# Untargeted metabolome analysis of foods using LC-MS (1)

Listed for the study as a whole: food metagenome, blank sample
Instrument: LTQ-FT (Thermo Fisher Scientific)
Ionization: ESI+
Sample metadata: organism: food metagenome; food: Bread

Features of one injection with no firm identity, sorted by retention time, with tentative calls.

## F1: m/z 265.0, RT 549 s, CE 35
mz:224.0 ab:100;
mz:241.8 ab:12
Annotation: Likely inorganic or metal-containing ion. This scan alone may not settle the call. (p = 0.78)

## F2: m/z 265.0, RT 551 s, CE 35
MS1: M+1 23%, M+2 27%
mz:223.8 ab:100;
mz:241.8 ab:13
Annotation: Likely inorganic or metal-containing ion. This scan alone may not settle the call. (p = 0.78)

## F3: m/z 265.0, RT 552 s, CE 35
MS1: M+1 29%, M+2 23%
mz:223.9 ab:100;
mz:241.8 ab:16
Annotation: Likely inorganic or metal-containing ion. This scan alone may not settle the call. (p = 0.78)

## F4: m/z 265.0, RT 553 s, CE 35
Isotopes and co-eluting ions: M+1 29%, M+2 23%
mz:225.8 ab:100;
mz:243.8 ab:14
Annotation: Likely inorganic or metal-containing ion. This scan alone may not settle the call. (p = 0.78)

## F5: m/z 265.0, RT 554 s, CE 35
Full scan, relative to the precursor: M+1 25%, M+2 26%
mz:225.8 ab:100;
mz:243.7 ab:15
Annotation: Likely inorganic or metal-containing ion. This scan alone may not settle the call. (p = 0.78)

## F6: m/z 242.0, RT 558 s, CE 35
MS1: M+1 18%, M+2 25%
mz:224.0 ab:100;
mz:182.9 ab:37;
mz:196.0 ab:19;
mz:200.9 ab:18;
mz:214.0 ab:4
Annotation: Likely inorganic or metal-containing ion. (p = 0.65)

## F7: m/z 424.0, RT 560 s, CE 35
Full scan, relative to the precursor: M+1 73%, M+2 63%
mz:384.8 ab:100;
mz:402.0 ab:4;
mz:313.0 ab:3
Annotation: Likely inorganic or metal-containing ion. (p = 0.65)

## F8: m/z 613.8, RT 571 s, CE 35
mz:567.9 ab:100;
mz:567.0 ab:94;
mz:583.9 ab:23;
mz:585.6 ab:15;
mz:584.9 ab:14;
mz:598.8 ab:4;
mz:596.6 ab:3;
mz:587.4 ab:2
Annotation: Likely inorganic or metal-containing ion. (p = 0.65) The spectrum may be mixed.

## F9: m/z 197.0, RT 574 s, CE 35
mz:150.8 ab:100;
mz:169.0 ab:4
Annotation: Likely inorganic or metal-containing ion. (p = 0.65)

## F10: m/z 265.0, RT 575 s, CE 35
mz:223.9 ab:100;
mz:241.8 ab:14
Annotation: Likely inorganic or metal-containing ion. (p = 0.80) The spectrum may be mixed.

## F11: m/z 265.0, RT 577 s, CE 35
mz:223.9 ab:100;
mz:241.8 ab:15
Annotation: Likely inorganic or metal-containing ion. This scan alone may not settle the call. (p = 0.78)

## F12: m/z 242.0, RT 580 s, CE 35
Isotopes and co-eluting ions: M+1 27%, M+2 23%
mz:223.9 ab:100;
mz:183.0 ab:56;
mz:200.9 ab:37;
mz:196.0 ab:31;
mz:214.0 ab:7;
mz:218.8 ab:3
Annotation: Likely inorganic or metal-containing ion. (p = 0.80)

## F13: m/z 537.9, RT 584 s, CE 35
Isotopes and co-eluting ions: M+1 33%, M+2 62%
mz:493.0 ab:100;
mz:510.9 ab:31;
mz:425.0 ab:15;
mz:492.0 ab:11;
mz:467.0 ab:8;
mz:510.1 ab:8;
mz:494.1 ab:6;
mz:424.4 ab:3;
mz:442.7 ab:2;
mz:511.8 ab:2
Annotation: Likely inorganic or metal-containing ion. This scan alone may not settle the call. (p = 0.78)

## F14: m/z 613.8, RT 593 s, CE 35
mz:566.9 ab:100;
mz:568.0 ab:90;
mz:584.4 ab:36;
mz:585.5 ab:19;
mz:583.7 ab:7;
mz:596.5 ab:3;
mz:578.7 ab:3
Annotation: Likely inorganic or metal-containing ion. (p = 0.65) The spectrum may be mixed.

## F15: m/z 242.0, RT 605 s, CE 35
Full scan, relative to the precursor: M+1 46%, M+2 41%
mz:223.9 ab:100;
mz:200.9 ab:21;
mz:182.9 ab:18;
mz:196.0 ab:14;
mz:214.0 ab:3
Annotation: Likely inorganic or metal-containing ion. (p = 0.80)

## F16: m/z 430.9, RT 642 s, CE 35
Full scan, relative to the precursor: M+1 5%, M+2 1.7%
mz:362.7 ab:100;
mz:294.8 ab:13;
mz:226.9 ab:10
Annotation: Likely inorganic or metal-containing ion. This scan alone may not settle the call. (p = 0.78)

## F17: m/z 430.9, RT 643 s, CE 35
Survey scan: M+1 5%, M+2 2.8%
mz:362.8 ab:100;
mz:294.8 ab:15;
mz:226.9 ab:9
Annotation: Likely inorganic or metal-containing ion. This scan alone may not settle the call. (p = 0.78)

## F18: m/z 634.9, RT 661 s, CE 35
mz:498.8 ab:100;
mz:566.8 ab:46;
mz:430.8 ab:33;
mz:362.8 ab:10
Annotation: Likely inorganic or metal-containing ion. (p = 0.65)

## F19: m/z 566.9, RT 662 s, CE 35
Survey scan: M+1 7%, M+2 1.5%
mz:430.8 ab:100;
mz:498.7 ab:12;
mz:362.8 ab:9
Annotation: Likely inorganic or metal-containing ion. (p = 0.80)

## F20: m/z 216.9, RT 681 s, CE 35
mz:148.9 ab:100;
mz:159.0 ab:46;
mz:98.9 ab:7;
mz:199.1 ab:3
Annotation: Likely inorganic or metal-containing ion. (p = 0.65)

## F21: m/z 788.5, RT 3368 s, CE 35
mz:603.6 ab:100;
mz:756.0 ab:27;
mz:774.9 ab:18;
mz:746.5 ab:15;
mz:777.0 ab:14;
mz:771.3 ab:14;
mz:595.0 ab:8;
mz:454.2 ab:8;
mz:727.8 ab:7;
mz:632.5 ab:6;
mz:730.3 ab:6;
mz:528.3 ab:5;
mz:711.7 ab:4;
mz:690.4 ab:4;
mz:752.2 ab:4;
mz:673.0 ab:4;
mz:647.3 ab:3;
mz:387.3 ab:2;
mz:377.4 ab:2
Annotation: Tentative composition C42H79NO10P+. This scan alone may not settle the call. (p = 0.77) The spectrum may be mixed.

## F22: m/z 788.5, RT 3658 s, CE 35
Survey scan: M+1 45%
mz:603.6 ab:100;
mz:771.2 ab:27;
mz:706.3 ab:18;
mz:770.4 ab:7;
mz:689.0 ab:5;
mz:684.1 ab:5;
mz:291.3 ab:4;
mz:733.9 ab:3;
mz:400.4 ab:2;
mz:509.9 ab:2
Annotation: Ion C42H79NO10P+, likely [M+H]+ of C42H78NO10P; structure open. This scan alone may not settle the call. (p = 0.70)
